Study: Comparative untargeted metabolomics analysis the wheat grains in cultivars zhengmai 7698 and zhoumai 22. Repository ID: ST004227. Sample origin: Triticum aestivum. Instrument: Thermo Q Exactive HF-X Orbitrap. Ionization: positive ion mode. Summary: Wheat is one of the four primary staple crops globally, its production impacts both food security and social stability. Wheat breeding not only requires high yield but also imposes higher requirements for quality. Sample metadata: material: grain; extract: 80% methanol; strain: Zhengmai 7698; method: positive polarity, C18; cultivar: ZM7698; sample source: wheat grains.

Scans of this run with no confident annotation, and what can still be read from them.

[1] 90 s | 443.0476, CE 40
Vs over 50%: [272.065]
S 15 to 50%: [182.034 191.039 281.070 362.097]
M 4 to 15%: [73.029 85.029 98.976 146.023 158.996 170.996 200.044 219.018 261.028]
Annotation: Low-mass fragments fit 85.029 C4H5O2+, 73.029 C3H5O2+. No confident formula. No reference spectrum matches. The spectrum may be mixed.

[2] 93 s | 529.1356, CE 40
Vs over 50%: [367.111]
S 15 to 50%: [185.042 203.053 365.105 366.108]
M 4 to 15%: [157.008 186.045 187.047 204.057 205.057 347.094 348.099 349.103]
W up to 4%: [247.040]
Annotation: Ion formula probably C25H23F2N4O5S+. The spectrum may be mixed.

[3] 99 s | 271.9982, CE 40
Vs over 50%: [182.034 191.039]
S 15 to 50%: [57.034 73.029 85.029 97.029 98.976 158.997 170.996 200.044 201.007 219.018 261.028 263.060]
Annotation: Ion formula probably C6H8ClN5NaO2S+. The spectrum may be mixed.

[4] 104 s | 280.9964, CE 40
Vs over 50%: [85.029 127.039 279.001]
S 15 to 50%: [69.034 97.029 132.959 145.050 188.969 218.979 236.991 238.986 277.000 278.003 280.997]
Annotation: Low-mass fragments fit 127.039 C6H7O3+, 97.029 C5H5O2+, 85.029 C4H5O2+, 69.034 C4H5O+. No confident formula. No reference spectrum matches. The spectrum may be mixed.

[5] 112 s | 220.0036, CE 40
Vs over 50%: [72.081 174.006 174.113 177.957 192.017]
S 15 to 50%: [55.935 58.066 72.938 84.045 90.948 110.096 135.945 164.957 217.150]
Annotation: Likely inorganic or metal-containing ion. This scan alone may not settle the call. The spectrum may be mixed.

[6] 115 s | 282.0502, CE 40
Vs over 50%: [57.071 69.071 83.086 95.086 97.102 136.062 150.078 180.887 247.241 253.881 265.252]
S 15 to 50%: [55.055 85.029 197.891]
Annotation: Low-mass fragments fit 150.078 C6H8N5+, 136.062 C5H6N5+, 85.029 C4H5O2+, 69.071 C5H9+, 57.071 C4H9+, 55.055 C4H7+. Often a marker: 136.062 (protonated adenine); isomers are possible. No confident formula. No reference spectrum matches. The spectrum may be mixed.

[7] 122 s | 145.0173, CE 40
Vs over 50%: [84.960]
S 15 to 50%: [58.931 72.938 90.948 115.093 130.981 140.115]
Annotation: Likely inorganic or metal-containing ion. The spectrum may be mixed.

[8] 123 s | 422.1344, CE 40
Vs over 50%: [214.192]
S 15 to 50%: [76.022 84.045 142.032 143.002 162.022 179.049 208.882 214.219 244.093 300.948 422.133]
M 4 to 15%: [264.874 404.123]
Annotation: Low-mass fragments fit 84.045 C4H6NO+. Often a marker: 84.045 (glutamate or glutamine fragment); isomers are possible. No confident formula. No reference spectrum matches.

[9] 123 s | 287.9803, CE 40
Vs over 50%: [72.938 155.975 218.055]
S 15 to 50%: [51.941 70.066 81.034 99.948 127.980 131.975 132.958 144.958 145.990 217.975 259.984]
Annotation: Likely inorganic or metal-containing ion. The spectrum may be mixed.

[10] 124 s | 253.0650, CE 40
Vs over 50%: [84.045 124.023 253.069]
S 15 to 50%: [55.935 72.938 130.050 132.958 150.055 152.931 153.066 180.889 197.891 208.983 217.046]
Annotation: Precursor loses C5H7NO3 to 124.023. Low-mass fragments fit 153.066 C7H9N2O2+, 84.045 C4H6NO+. Often a marker: 84.045 (glutamate or glutamine fragment); isomers are possible. No confident formula. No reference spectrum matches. The spectrum may be mixed.

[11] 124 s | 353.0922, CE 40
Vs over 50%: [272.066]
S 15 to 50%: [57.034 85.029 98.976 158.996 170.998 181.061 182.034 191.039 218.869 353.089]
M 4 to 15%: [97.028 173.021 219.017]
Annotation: Precursor loses C6H10O5 to 191.039. Low-mass fragments fit 85.029 C4H5O2+, 57.034 C3H5O+. No confident formula. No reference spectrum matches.

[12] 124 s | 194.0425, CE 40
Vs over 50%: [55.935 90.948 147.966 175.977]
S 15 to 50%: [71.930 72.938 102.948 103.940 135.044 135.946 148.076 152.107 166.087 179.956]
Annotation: Likely inorganic or metal-containing ion. The spectrum may be mixed.

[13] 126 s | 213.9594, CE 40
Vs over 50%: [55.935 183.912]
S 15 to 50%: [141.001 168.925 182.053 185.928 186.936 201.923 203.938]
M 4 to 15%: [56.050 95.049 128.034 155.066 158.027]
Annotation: Likely inorganic or metal-containing ion. The spectrum may be mixed.

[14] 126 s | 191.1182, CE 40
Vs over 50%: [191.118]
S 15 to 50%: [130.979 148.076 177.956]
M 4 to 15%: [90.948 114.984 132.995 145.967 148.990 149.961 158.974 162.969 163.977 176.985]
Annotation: Likely inorganic or metal-containing ion. The spectrum may be mixed.

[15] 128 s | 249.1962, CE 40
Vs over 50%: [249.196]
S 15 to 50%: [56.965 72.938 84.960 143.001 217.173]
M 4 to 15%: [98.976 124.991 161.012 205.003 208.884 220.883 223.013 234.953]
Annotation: Likely inorganic or metal-containing ion. This scan alone may not settle the call. The spectrum may be mixed.

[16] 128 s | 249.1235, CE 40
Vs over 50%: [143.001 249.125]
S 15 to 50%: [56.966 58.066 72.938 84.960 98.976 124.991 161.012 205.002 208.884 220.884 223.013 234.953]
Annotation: Low-mass fragments fit 58.066 C3H8N+. No confident formula. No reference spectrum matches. The spectrum may be mixed.

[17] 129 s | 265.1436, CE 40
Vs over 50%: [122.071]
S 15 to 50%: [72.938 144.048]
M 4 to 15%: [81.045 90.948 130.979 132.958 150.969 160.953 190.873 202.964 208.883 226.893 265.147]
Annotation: Low-mass fragments fit 122.071 C6H8N3+, 81.045 C4H5N2+. No confident formula. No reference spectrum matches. The spectrum may be mixed.

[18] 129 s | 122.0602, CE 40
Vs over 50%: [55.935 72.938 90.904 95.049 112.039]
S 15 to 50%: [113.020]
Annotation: Ion formula probably C7H8NO+. Some main peaks are unassigned, so the spectrum may be mixed. The spectrum may be mixed.

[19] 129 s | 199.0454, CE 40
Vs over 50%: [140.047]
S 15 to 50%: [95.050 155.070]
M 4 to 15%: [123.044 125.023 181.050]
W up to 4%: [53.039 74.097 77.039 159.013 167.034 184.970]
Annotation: No confident formula. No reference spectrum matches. The spectrum may be mixed.

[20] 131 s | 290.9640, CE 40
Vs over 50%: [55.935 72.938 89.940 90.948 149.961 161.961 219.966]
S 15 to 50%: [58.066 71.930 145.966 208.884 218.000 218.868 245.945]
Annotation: Likely inorganic or metal-containing ion. The spectrum may be mixed.

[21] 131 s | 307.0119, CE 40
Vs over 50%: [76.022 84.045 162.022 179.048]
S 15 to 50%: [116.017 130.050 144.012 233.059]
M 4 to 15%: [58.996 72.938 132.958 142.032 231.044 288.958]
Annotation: Low-mass fragments fit 84.045 C4H6NO+. Often a marker: 84.045 (glutamate or glutamine fragment); isomers are possible. No confident formula. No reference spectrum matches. The spectrum may be mixed.

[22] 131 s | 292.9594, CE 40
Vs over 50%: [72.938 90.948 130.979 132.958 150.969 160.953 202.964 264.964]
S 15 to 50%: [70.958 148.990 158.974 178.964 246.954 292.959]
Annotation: Likely inorganic or metal-containing ion.

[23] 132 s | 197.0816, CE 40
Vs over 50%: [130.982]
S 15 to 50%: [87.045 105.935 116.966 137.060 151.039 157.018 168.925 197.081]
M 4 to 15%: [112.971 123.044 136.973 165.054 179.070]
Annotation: Ion formula probably C10H13O4+. The spectrum may be mixed.

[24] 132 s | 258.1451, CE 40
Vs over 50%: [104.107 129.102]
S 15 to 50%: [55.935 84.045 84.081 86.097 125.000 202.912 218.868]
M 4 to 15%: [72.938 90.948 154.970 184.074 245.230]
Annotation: Ion formula probably C11H20N3O4+. The call may need more than this one scan. The spectrum may be mixed.
Peak formulas, by exact mass: m/z 84.045 C4H6NO+; m/z 84.081 C5H10N+; m/z 86.097 C5H12N+; m/z 104.107 C5H14NO+; m/z 129.102 C6H13N2O+; m/z 184.074 C9H12O4+•

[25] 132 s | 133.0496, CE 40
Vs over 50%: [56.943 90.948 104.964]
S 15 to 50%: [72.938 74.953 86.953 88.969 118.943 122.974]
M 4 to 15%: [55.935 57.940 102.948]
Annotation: Likely inorganic or metal-containing ion. The spectrum may be mixed.

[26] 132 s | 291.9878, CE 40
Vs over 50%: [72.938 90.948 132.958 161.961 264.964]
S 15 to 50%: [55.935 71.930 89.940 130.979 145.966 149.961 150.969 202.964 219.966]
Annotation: Likely inorganic or metal-containing ion. The spectrum may be mixed.

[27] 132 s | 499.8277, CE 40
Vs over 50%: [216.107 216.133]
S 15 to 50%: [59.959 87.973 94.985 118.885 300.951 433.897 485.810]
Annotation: Likely inorganic or metal-containing ion.

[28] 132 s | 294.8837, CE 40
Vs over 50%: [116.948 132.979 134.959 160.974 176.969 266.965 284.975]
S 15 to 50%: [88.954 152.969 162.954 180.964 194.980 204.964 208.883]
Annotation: Likely inorganic or metal-containing ion. The spectrum may be mixed.

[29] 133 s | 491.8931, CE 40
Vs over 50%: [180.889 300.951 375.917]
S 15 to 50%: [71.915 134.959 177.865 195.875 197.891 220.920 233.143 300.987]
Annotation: Likely inorganic or metal-containing ion.
